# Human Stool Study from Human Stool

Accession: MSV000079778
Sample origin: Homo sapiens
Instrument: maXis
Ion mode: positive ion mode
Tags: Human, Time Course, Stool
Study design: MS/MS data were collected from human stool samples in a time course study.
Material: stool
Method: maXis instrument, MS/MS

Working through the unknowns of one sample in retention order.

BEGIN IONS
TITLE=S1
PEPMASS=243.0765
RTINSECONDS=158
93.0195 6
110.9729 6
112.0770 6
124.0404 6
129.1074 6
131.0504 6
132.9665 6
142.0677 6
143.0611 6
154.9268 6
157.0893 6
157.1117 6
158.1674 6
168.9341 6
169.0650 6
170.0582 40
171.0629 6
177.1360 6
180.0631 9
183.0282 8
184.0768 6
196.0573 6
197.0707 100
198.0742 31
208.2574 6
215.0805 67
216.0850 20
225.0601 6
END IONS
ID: Ion formula C13H11N2O3+; adduct and structure open. This scan alone may not settle the call. Estimated probability 0.93.
Assigned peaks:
215.0805 = C12H11N2O2+ (CO lost)
197.0707 = C12H9N2O+ (CH2O2 lost)
184.0768 = C12H10NO+ (CHNO2 lost)
169.0650 = C12H9O+ (CH2N2O2 lost)
143.0611 = C9H7N2+
124.0404 = C6H6NO2+

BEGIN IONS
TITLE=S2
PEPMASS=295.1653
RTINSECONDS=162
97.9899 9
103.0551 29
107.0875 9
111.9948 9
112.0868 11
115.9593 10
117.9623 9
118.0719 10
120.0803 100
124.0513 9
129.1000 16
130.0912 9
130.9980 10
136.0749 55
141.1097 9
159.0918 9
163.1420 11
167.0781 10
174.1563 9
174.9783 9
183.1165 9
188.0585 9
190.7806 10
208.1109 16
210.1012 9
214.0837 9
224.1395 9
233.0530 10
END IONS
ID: Tentative composition C15H23N2O4+. Estimated probability 0.56.
Assigned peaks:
208.1109 = C12H16O3+•
183.1165 = C14H15+
159.0918 = C10H11N2+
136.0749 = C8H10NO+
120.0803 = C8H10N+
103.0551 = C8H7+

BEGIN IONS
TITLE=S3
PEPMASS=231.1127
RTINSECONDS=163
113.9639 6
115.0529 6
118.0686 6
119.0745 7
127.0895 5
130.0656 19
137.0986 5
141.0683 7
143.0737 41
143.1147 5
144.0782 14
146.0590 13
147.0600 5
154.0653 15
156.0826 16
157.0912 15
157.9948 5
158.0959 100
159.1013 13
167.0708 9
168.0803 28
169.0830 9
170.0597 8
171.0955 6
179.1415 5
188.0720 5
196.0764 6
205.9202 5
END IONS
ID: Likely Tetrahydroharman-3-carboxylic acid, CC1NC(C(=O)O)Cc2c1[nH]c1ccccc21 (C13H14N2O2, [M+H]+). Likely class: Harmala alkaloids. This scan alone may not settle the call. Estimated probability 0.80.
Assigned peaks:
196.0764 = C13H10NO+ (H2O + NH3 lost)
188.0720 = C11H10NO2+ (C2H5N lost)
170.0597 = C11H8NO+ (C2H7NO lost)
168.0803 = C12H10N+ (CH5NO2 lost)
158.0959 = C11H12N+ (C2H3NO2 lost)
154.0653 = C11H8N+ (C2H7NO2 lost)
143.0737 = C10H9N+•
130.0656 = C9H8N+ indolylmethyl (quinolinium)
Possible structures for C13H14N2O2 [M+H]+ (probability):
Tetrahydroharman-3-carboxylic acid, CC1NC(C(=O)O)Cc2c1[nH]c1ccccc21: 0.80
other: 0.20

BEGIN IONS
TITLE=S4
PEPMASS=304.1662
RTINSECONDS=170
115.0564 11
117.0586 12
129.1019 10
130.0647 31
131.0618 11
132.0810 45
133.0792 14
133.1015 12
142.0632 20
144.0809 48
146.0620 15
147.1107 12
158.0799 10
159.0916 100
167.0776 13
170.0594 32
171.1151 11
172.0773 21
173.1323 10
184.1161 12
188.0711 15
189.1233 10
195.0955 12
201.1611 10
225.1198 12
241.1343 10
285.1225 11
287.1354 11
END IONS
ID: Tentative composition C16H22N3O3+. Estimated probability 0.68.
Assigned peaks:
241.1343 = C15H17N2O+ (CH5NO2 lost)
189.1233 = C8H17N2O3+
188.0711 = C11H10NO2+
173.1323 = C13H17+
170.0594 = C11H8NO+
159.0916 = C10H11N2+
144.0809 = C10H10N+
133.1015 = C10H13+
132.0810 = C9H10N+
130.0647 = C9H8N+
129.1019 = C6H13N2O+
Possible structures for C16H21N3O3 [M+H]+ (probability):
tryptophylvaline, CC(C)C(NC(=O)C(N)Cc1c[nH]c2ccccc12)C(=O)O: 0.30
Val-trp, CC(C)C(N)C(=O)NC(Cc1c[nH]c2ccccc12)C(=O)O: 0.05
2-(2-aminopentanoylamino)-3-(1H-indol-3-yl)propanoic acid, CCCC(N)C(=O)NC(Cc1c[nH]c2ccccc12)C(=O)O: 0.03
other: 0.62

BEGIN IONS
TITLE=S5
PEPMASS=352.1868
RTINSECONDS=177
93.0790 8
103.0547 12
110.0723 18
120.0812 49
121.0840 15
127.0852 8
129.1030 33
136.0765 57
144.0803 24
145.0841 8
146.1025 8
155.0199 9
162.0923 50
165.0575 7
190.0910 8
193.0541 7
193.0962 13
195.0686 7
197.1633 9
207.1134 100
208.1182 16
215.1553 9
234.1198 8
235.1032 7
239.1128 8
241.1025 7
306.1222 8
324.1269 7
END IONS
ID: Tentative composition C17H26N3O5+. Estimated probability 0.55.
Assigned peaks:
215.1553 = C14H19N2+
207.1134 = C11H15N2O2+
193.0962 = C10H13N2O2+
162.0923 = C10H12NO+
144.0803 = C10H10N+
136.0765 = C8H10NO+
129.1030 = C6H13N2O+
120.0812 = C8H10N+
110.0723 = C5H8N3+
103.0547 = C8H7+
Possible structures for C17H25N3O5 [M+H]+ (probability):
Tyr-Ala-Val, CC(NC(=O)C(N)Cc1ccc(O)cc1)C(=O)NC(C(=O)O)C(C)C: 0.10
Phe-Ser-Val, CC(C)C(NC(=O)C(CO)NC(=O)C(N)Cc1ccccc1)C(=O)O: 0.06
Ser-Phe-Val, CC(C)C(NC(=O)C(Cc1ccccc1)NC(=O)C(N)CO)C(=O)O: 0.06
Ala-Tyr-Val, CC(N)C(=O)NC(Cc1ccc(O)cc1)C(=O)NC(C(=O)O)C(C)C: 0.05
other: 0.73

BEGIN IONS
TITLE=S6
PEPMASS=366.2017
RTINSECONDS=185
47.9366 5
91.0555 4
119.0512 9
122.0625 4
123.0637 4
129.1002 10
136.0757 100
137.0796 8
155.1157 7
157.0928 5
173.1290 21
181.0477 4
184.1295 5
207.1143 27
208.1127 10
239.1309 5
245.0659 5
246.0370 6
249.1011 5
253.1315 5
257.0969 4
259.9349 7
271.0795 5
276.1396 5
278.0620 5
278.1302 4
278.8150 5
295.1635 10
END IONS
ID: Likely formula C18H27N3O5 ([M+H]+, ion C18H28N3O5+). Estimated probability 0.85.
Assigned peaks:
278.1302 = C17H16N3O+ (CH12O4 lost)
249.1011 = C16H13N2O+
208.1127 = C15H14N+
207.1143 = C11H15N2O2+
173.1290 = C8H17N2O2+
136.0757 = C8H10NO+
Possible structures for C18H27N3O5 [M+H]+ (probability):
Tyr-Ala-Leu, CC(C)CC(NC(=O)C(C)NC(=O)C(N)Cc1ccc(O)cc1)C(=O)O: 0.15
Ala-Tyr-Leu, CC(C)CC(NC(=O)C(Cc1ccc(O)cc1)NC(=O)C(C)N)C(=O)O: 0.08
Tyr-Ala-Ile, CCC(C)C(NC(=O)C(C)NC(=O)C(N)Cc1ccc(O)cc1)C(=O)O: 0.06
Ala-Tyr-Ile, CCC(C)C(NC(=O)C(Cc1ccc(O)cc1)NC(=O)C(C)N)C(=O)O: 0.05
Tyr-Leu-Ala, CC(C)CC(NC(=O)C(N)Cc1ccc(O)cc1)C(=O)NC(C)C(=O)O: 0.03
other: 0.63

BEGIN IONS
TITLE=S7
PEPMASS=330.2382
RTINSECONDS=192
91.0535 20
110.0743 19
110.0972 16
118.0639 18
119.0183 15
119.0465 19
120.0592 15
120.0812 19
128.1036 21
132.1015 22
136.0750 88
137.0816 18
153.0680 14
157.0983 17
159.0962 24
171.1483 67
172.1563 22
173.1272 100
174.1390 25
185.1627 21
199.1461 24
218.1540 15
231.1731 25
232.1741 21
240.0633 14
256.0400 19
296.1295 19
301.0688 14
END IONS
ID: Tentative composition C16H32N3O4+. This scan alone may not settle the call.

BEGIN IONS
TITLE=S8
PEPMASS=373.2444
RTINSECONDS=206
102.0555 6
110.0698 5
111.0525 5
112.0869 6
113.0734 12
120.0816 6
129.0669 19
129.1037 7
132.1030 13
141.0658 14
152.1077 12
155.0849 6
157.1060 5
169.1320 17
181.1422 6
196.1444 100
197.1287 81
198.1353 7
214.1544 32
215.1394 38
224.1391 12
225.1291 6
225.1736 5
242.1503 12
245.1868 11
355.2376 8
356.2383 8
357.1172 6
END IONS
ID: Tentatively Gln-Ile-Leu, CCC(C)C(NC(=O)C(N)CCC(N)=O)C(=O)NC(CC(C)C)C(=O)O or a related isomer (C17H32N4O5, [M+H]+). Estimated probability 0.50.
Assigned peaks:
245.1868 = C12H25N2O3+
242.1503 = C11H20N3O3+
224.1391 = C11H18N3O2+
215.1394 = C10H19N2O3+
214.1544 = C10H20N3O2+
197.1287 = C10H17N2O2+
196.1444 = C10H18N3O+
155.0849 = C12H11+
152.1077 = C9H14NO+
141.0658 = C6H9N2O2+
132.1030 = C6H14NO2+
129.0669 = C5H9N2O2+
120.0816 = C8H10N+
112.0869 = C5H10N3+
102.0555 = C4H8NO2+

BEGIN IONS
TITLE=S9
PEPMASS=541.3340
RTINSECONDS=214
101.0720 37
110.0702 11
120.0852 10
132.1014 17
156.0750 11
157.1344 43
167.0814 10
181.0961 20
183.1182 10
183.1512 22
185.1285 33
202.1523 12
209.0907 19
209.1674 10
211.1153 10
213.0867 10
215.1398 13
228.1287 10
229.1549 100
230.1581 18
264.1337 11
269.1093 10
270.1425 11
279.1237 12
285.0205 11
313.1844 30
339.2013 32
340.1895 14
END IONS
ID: Low-mass fragments fit 157.1344 C8H17N2O+, 101.0720 C4H9N2O+. Formula: undetermined. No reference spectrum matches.

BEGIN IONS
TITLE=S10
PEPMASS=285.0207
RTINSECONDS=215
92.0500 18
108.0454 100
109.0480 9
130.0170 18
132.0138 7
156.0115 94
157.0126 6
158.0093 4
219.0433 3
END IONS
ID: Likely Sulfachloropyridazine, Nc1ccc(S(=O)(=O)Nc2ccc(Cl)nn2)cc1 (C10H9ClN4O2S, [M+H]+). Likely class: Benzene and substituted derivatives. Estimated probability 0.90.
Assigned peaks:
156.0115 = C6H6NO2S+ (*S(=O)(=O)c1ccc(N)cc1)
130.0170 = C4H5ClN3+ (*Nc1ccc(Cl)nn1)
108.0454 = C6H6NO+
92.0500 = C6H6N+ (*c1ccc(N)cc1)
Possible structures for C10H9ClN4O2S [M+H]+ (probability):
Sulfachloropyridazine, Nc1ccc(S(=O)(=O)Nc2ccc(Cl)nn2)cc1: 0.90
Sulfaclozine, Nc1ccc(S(=O)(=O)Nc2cncc(Cl)n2)cc1: 0.04
other: 0.06

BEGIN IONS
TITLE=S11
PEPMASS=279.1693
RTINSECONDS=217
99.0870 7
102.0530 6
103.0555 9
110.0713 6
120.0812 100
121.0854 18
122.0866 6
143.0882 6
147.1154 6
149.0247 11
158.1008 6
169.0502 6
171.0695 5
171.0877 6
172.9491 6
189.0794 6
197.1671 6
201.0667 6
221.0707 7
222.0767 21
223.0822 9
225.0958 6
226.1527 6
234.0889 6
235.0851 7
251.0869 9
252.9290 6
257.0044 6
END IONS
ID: Likely formula C15H22N2O3 ([M+H]+, ion C15H23N2O3+). Estimated probability 0.83.
Assigned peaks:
120.0812 = C8H10N+

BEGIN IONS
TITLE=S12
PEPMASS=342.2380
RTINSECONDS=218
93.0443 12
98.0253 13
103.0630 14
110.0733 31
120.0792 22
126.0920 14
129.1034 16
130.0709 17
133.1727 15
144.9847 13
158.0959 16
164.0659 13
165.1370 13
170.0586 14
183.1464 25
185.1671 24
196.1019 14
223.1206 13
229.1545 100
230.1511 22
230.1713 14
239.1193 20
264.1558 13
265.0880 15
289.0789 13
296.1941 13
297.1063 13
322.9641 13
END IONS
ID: Ion formula C17H32N3O4+; adduct and structure open. This scan alone may not settle the call.

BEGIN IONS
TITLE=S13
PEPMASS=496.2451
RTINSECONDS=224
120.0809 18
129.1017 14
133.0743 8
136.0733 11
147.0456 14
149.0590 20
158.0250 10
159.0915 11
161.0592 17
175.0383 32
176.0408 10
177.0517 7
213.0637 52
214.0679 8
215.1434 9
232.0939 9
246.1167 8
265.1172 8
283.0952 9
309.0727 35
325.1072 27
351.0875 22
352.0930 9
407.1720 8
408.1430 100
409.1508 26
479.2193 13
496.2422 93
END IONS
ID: Likely formula C27H33N3O6 ([M+H]+, ion C27H34N3O6+). Estimated probability 0.73.
Assigned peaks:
496.2422 = C27H34N3O6+ precursor
479.2193 = C27H31N2O6+ (NH3 lost)
409.1508 = C23H23NO6+•
408.1430 = C23H22NO6+ (C4H12N2 lost)
351.0875 = C20H15O6+
325.1072 = C19H17O5+
265.1172 = C13H17N2O4+
232.0939 = C8H14N3O5+
215.1434 = C15H19O+
213.0637 = C9H11NO5+•
177.0517 = C5H9N2O5+
175.0383 = C10H7O3+
161.0592 = C10H9O2+
159.0915 = C10H11N2+
149.0590 = C9H9O2+
129.1017 = C6H13N2O+
120.0809 = C8H10N+
Possible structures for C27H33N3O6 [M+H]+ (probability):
COc1ccc2cc1Oc1cc(cc(OC)c1O)C=CC(=O)NCCCCNCCCNC(=O)C=C2: 0.07
COc1cc2cc(OC)c1C=CC(=O)NCCCCNCCCNC(=O)C=Cc1ccc(O)c(c1)O2: 0.04
COc1cc2ccc1Oc1cc(cc(OC)c1O)C=CC(=O)NCCCCNCCCNC(=O)C=C2 (in silico): 0.04
other: 0.85

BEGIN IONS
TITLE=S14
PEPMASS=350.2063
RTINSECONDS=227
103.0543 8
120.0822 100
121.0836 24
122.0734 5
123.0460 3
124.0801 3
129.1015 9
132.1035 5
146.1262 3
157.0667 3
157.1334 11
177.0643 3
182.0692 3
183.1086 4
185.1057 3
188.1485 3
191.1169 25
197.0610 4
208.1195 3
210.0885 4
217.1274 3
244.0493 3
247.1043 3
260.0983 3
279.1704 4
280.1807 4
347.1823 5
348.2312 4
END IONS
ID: Ion formula C18H28N3O4+; adduct and structure open. This scan alone may not settle the call.

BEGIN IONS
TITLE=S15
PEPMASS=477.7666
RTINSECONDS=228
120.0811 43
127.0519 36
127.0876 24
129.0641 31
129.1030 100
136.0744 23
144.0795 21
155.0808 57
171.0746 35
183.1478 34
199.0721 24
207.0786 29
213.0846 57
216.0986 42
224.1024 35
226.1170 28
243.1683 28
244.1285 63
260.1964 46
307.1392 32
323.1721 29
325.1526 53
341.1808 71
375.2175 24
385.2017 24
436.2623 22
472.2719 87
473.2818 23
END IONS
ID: Low-mass fragments fit 129.1030 C6H13N2O+, 127.0876 C6H11N2O+, 120.0811 C8H10N+. Possible markers: 120.0811 (phenylalanine immonium). Formula: undetermined. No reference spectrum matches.

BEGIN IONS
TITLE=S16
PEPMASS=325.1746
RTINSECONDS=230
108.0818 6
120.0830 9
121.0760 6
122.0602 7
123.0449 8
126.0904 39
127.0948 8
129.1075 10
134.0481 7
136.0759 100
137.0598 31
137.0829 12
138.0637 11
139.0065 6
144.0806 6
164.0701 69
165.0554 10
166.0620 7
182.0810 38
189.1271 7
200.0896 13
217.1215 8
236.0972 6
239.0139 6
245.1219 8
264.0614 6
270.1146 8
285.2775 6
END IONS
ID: Tentative composition C16H25N2O5+. This spectrum alone may not be enough to confirm it. Estimated probability 0.62.
Assigned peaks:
217.1215 = C14H17O2+
189.1271 = C13H17O+
182.0810 = C9H12NO3+
165.0554 = C9H9O3+
164.0701 = C9H10NO2+
144.0806 = C10H10N+
137.0829 = C8H11NO+•
137.0598 = C8H9O2+
136.0759 = C8H10NO+
123.0449 = C7H7O2+
122.0602 = C7H8NO+
121.0760 = C7H9N2+
108.0818 = C7H10N+

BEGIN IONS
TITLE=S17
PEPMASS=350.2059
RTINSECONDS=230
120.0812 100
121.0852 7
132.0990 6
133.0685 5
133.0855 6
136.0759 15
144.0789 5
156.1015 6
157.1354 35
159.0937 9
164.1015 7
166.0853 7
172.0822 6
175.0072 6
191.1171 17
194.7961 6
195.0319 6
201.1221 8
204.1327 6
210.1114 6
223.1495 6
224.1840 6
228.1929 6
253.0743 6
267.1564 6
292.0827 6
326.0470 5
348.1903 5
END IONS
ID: Likely formula C18H27N3O4 ([M+H]+, ion C18H28N3O4+). Estimated probability 0.86.
Assigned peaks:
223.1495 = C17H19+
210.1114 = C11H16NO3+
191.1171 = C11H15N2O+
156.1015 = C8H14NO2+
136.0759 = C8H10NO+
120.0812 = C8H10N+
Possible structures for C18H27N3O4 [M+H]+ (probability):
Phe-Ala-Ile, CCC(C)C(NC(=O)C(C)NC(=O)C(N)Cc1ccccc1)C(=O)O: 0.39
Leu-Ala-Phe, CC(C)CC(N)C(=O)NC(C)C(=O)NC(Cc1ccccc1)C(=O)O: 0.05
Ala-Phe-Leu, CC(C)CC(NC(=O)C(Cc1ccccc1)NC(=O)C(C)N)C(=O)O: 0.04
Ala-Leu-Phe, CC(C)CC(NC(=O)C(C)N)C(=O)NC(Cc1ccccc1)C(=O)O: 0.03
other: 0.49

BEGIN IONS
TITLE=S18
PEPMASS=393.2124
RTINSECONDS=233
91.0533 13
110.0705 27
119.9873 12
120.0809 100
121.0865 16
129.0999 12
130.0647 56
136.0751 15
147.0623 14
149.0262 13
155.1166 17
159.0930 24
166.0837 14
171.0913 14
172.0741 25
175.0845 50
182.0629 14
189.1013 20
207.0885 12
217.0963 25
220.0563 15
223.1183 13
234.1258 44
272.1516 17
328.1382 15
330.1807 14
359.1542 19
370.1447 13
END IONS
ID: Tentative composition C19H29N4O5+. This scan alone may not settle the call. Estimated probability 0.85.
Assigned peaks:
330.1807 = C18H24N3O3+ (CH5NO2 lost)
272.1516 = C16H20N2O2+•
234.1258 = C14H18O3+•
223.1183 = C10H15N4O2+
217.0963 = C12H13N2O2+
207.0885 = C9H11N4O2+
189.1013 = C11H13N2O+
171.0913 = C11H11N2+
136.0751 = C8H10NO+
130.0647 = C9H8N+
120.0809 = C8H10N+
110.0705 = C5H8N3+
Possible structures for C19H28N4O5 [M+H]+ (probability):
Gln-Val-Phe, CC(C)C(NC(=O)C(N)CCC(N)=O)C(=O)NC(Cc1ccccc1)C(=O)O: 0.07
Asn-Ile-Phe, CCC(C)C(NC(=O)C(N)CC(N)=O)C(=O)NC(Cc1ccccc1)C(=O)O: 0.04
Leu-Asn-Phe, CC(C)CC(N)C(=O)NC(CC(N)=O)C(=O)NC(Cc1ccccc1)C(=O)O: 0.03
other: 0.86

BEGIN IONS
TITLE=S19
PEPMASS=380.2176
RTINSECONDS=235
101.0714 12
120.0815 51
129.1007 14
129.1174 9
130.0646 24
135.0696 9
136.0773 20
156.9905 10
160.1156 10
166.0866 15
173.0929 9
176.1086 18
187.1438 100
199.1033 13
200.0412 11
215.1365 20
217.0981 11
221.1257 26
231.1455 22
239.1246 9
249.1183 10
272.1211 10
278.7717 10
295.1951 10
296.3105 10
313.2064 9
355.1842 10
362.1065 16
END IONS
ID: Likely formula C19H29N3O5 ([M+H]+, ion C19H30N3O5+). Estimated probability 0.75.
Assigned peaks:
217.0981 = C12H13N2O2+
187.1438 = C9H19N2O2+
173.0929 = C7H13N2O3+
166.0866 = C9H12NO2+
130.0646 = C9H8N+
120.0815 = C8H10N+
101.0714 = C4H9N2O+
Possible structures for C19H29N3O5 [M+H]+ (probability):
Thr-Leu-Phe, CC(C)CC(NC(=O)C(N)C(C)O)C(=O)NC(Cc1ccccc1)C(=O)O: 0.14
Leu-Thr-Phe, CC(C)CC(N)C(=O)NC(C(=O)NC(Cc1ccccc1)C(=O)O)C(C)O: 0.09
Thr-Ile-Phe, CCC(C)C(NC(=O)C(N)C(C)O)C(=O)NC(Cc1ccccc1)C(=O)O: 0.09
Thr-Phe-Leu, CC(C)CC(NC(=O)C(Cc1ccccc1)NC(=O)C(N)C(C)O)C(=O)O: 0.04
Phe-Thr-Leu, CC(C)CC(NC(=O)C(NC(=O)C(N)Cc1ccccc1)C(C)O)C(=O)O: 0.04
other: 0.60
